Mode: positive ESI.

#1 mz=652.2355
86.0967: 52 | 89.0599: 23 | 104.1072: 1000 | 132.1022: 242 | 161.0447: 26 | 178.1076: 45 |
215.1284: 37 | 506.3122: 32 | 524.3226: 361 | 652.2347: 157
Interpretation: By mass alone: 132.1022 C6H14NO2+, 104.1072 C5H14NO+, 86.0967 C5H12N+. Often a marker: 104.1072 (choline); isomers are possible. Observed at 515 s.

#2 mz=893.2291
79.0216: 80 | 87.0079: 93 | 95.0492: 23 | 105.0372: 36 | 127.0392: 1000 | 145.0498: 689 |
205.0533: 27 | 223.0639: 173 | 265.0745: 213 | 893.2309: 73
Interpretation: By mass alone: 145.0498 C6H9O4+, 127.0392 C6H7O3+, 87.0079 C3H3O3+. Observed at 516 s.

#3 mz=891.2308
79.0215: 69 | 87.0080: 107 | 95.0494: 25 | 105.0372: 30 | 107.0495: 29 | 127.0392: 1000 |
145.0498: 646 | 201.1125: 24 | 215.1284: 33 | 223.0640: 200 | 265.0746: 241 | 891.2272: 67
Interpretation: By mass alone: 145.0498 C6H9O4+, 127.0392 C6H7O3+, 87.0080 C3H3O3+. Observed at 516 s.

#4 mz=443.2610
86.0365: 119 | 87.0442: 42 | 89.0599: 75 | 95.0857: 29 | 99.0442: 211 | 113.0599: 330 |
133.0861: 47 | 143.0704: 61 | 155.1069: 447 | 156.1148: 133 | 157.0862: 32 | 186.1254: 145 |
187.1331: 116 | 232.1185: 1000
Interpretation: By mass alone: 155.1069 C9H15O2+, 143.0704 C7H11O3+, 113.0599 C6H9O2+, 99.0442 C5H7O2+, 89.0599 C4H9O2+. Observed at 516 s.

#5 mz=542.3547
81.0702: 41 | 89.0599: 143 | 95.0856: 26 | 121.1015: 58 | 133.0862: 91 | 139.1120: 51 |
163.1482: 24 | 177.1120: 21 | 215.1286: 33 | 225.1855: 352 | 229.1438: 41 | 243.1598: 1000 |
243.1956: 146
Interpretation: Fragment formulas: 243.1598 C13H23O4+, 225.1855 C14H25O2+. Ion C25H52NO11+, likely [M+NH4]+ of C25H48O11; structure open. (p = 0.78). Observed at 516 s.

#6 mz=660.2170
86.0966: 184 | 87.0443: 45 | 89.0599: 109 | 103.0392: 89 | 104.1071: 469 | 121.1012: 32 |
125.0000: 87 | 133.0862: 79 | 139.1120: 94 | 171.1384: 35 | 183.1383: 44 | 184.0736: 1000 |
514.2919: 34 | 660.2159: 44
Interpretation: By mass alone: 139.1120 C9H15O+, 104.1071 C5H14NO+, 103.0392 C4H7O3+, 89.0599 C4H9O2+, 86.0966 C5H12N+. Often a marker: 104.1071 (choline); isomers are possible. Formula candidates: C32H35N3NaO11+ (score 0.16, explains 97%). Observed at 517 s.

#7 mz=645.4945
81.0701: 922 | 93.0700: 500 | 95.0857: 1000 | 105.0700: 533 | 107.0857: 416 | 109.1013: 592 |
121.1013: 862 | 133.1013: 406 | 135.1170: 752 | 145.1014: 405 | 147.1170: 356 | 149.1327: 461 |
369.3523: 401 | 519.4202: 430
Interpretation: Best ion formula, uncertain: C36H69O9+. This ion alone may not settle the call. (p = 0.77). Observed at 517 s.

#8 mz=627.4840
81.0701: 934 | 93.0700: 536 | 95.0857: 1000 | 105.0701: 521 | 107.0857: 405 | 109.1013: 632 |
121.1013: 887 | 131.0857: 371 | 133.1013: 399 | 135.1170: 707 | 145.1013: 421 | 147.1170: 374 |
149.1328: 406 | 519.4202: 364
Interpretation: Assigned ions: 135.1170 C10H15+, 121.1013 C9H13+, 109.1013 C8H13+, 95.0857 C7H11+, 93.0700 C7H9+, 81.0701 C6H9+. Ion C36H67O8+, likely [M+H]+ of C36H66O8; structure open. (p = 0.84). Observed at 517 s.

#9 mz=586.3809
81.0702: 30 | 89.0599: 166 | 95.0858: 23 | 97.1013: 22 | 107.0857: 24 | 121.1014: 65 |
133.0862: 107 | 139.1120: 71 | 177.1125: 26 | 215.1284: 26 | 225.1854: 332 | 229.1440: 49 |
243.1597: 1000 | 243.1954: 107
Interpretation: Main product ions: 243.1954 C14H27O3+, 243.1597 C13H23O4+, 225.1854 C14H25O2+, 139.1120 C9H15O+, 121.1014 C9H13+, 89.0599 C4H9O2+. Ion C27H56NO12+, likely [M+NH4]+ of C27H52O12; structure open. (p = 0.86). Observed at 518 s.

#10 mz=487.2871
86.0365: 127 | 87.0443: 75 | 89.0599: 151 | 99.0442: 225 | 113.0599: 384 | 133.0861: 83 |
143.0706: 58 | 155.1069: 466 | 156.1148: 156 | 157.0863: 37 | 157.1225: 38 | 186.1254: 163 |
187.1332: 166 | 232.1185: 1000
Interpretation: By mass alone: 155.1069 C9H15O2+, 113.0599 C6H9O2+, 99.0442 C5H7O2+, 89.0599 C4H9O2+, 87.0443 C4H7O2+. Often a marker: 89.0599 (polyethylene glycol unit); isomers are possible. Observed at 518 s.

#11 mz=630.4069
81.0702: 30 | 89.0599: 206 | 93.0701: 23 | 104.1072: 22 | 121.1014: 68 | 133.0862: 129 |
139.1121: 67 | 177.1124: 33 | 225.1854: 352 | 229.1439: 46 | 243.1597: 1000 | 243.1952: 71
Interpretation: Peaks explained: 243.1597 C13H23O4+, 225.1854 C14H25O2+. Ion C29H60NO13+, likely [M+NH4]+ of C29H56O13; structure open. (p = 0.88). Observed at 519 s.

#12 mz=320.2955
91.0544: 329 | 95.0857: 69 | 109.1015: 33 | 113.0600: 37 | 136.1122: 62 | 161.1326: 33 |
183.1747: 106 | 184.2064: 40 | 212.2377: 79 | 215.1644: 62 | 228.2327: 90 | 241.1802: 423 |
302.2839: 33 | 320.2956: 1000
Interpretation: Fragments: 228.2327 C14H30NO+, 212.2377 C14H30N+, 183.1747 C12H23O+, 136.1122 C9H14N+, 95.0857 C7H11+, 91.0544 C7H7+. Ion C21H38NO+, likely [M]+ of C21H38NO; structure open. (p = 0.83). Observed at 519 s.

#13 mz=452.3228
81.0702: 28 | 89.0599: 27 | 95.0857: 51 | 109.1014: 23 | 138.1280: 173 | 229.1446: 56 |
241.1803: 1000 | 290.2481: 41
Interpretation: Best ion formula, uncertain: C22H46NO8+. This ion alone may not settle the call. (p = 0.71). Observed at 519 s.

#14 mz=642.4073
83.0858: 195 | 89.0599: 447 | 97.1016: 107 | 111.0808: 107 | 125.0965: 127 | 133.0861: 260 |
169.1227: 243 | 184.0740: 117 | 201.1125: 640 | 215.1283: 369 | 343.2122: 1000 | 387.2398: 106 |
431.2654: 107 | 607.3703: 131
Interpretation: Precursor loses H2O + NH3 to 607.3703. By mass alone: 169.1227 C10H17O2+, 125.0965 C8H13O+, 97.1016 C7H13+, 89.0599 C4H9O2+, 83.0858 C6H11+. Often a marker: 89.0599 (polyethylene glycol unit); isomers are possible. Observed at 520 s.

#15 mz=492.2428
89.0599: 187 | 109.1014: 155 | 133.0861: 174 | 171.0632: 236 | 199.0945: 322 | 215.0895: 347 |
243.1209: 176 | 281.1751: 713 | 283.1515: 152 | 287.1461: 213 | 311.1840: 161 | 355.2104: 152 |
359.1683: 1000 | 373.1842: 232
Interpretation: By mass alone: 109.1014 C8H13+, 89.0599 C4H9O2+. Often a marker: 89.0599 (polyethylene glycol unit); isomers are possible. Observed at 520 s.

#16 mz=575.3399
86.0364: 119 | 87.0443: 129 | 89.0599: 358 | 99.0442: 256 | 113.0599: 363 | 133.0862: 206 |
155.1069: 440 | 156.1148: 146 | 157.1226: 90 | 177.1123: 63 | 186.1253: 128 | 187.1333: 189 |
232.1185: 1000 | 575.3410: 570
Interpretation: By mass alone: 155.1069 C9H15O2+, 113.0599 C6H9O2+, 99.0442 C5H7O2+, 89.0599 C4H9O2+, 87.0443 C4H7O2+. Often a marker: 89.0599 (polyethylene glycol unit); isomers are possible. Observed at 523 s.

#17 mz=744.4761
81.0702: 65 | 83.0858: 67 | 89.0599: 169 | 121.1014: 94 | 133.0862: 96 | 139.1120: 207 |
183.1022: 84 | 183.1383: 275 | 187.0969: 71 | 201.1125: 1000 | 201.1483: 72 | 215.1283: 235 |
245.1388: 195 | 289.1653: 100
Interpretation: By mass alone: 139.1120 C9H15O+, 121.1014 C9H13+, 89.0599 C4H9O2+, 83.0858 C6H11+, 81.0702 C6H9+. Often a marker: 89.0599 (polyethylene glycol unit); isomers are possible. Formula candidates: C35H70NO15+ (score 0.47, explains 96%). Observed at 526 s.

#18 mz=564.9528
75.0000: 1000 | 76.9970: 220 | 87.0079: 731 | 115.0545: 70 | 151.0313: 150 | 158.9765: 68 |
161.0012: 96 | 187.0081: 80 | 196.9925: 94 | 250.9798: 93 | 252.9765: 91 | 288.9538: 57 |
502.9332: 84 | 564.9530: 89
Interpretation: By mass alone: 115.0545 C9H7+, 87.0079 C3H3O3+. Observed at 527 s.

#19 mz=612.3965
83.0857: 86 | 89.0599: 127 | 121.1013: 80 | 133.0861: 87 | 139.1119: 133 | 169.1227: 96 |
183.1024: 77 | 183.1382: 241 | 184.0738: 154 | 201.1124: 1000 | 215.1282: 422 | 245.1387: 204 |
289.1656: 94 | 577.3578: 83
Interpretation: Fragments: 215.1282 C11H19O4+, 201.1124 C10H17O4+, 183.1382 C11H19O2+. Best ion formula, uncertain: C29H58NO12+. (p = 0.56). Observed at 527 s.

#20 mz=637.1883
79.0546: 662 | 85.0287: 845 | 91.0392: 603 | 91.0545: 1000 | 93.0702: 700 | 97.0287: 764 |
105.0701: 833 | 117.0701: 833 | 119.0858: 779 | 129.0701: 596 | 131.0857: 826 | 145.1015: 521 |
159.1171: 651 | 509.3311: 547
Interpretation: By mass alone: 131.0857 C10H11+, 117.0701 C9H9+, 105.0701 C8H9+, 91.0545 C7H7+, 85.0287 C4H5O2+. Often a marker: 91.0545 (benzyl or tropylium); isomers are possible. Observed at 527 s.

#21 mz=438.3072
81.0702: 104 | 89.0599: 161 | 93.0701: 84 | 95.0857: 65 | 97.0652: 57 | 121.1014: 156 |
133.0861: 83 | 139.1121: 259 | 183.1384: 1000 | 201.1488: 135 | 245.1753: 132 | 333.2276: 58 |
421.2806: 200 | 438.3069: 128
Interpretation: Precursor loses NH3 to 421.2806. Ion C21H44NO8+, likely [M+NH4]+ of C21H40O8; structure open. (p = 0.89). Observed at 528 s.

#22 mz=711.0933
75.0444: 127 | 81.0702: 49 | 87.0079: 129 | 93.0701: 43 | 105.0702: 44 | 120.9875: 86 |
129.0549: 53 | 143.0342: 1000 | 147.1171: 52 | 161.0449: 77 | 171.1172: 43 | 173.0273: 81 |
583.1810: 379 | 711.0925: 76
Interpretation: By mass alone: 161.0449 C6H9O5+, 143.0342 C6H7O4+, 129.0549 C6H9O3+, 87.0079 C3H3O3+, 75.0444 C3H7O2+. Observed at 528 s.

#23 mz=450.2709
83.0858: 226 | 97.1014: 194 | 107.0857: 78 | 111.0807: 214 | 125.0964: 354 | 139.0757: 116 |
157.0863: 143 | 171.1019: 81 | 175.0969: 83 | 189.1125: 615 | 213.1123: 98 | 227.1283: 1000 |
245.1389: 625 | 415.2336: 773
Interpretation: Precursor loses H2O + NH3 to 415.2336. Main product ions: 415.2336 C21H35O8+, 245.1389 C12H21O5+, 227.1283 C12H19O4+, 189.1125 C9H17O4+. Best ion formula, uncertain: C21H40NO9+. Observed at 529 s.

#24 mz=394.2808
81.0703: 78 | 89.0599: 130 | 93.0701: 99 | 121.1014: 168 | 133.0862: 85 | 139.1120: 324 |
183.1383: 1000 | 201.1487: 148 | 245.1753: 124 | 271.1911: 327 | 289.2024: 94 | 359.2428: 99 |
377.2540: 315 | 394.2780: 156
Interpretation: Precursor loses NH3 to 377.2540. Assigned ions: 377.2540 C19H37O7+, 183.1383 C11H19O2+, 139.1120 C9H15O+, 121.1014 C9H13+. Ion C19H40NO7+, likely [M+NH4]+ of C19H36O7; structure open. (p = 0.75). Observed at 530 s.

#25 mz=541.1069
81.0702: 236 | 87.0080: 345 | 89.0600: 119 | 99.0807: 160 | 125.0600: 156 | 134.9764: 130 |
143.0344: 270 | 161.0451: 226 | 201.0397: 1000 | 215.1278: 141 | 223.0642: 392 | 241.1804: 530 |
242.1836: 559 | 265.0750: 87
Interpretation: By mass alone: 161.0451 C6H9O5+, 143.0344 C6H7O4+, 99.0807 C6H11O+, 87.0080 C3H3O3+, 81.0702 C6H9+. Observed at 530 s.

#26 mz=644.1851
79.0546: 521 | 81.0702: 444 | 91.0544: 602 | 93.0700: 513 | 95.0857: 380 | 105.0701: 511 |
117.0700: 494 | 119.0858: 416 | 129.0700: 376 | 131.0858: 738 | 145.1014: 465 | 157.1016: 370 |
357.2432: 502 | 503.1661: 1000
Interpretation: Precursor loses C2H8NO4P to 503.1661. By mass alone: 131.0858 C10H11+, 105.0701 C8H9+, 93.0700 C7H9+, 91.0544 C7H7+, 79.0546 C6H7+. Often a marker: 91.0544 (benzyl or tropylium); isomers are possible. Observed at 535 s.

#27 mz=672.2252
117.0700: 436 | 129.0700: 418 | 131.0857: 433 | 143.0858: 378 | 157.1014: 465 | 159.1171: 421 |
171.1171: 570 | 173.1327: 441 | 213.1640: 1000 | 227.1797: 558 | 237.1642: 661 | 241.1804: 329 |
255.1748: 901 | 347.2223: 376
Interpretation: By mass alone: 173.1327 C13H17+, 171.1171 C13H15+, 157.1014 C12H13+, 131.0857 C10H11+, 117.0700 C9H9+. Formula candidates: C28H38N3O16+ (score 0.17, explains 100%). Observed at 537 s.

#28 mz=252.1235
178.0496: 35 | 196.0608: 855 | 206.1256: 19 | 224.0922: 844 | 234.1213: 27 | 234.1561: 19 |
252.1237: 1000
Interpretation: Precursor loses C2H4 to 224.0922, C4H8 to 196.0608. Peaks explained: 224.0922 C11H14NO4+, 196.0608 C9H10NO4+, 178.0496 C9H8NO3+. [M+H]+ of C13H17NO4, probably CCOC(=O)c1cc(C(=O)OCC)c(C)nc1C. (p = 0.73). Observed at 538 s.
Ranked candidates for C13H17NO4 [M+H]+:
CCOC(=O)c1cc(C(=O)OCC)c(C)nc1C (73%)
diethyl 2-ethylpyridine-3,5-dicarboxylate, CCOC(=O)c1cnc(CC)c(C(=O)OCC)c1 (8%)
other (19%)

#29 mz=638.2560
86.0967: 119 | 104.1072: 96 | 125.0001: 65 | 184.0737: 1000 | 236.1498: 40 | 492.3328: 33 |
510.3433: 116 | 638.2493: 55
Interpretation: By mass alone: 104.1072 C5H14NO+, 86.0967 C5H12N+. Observed at 541 s.

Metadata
Source given for the study: environmental samples
Mass spectrometer: Q Exactive
Material: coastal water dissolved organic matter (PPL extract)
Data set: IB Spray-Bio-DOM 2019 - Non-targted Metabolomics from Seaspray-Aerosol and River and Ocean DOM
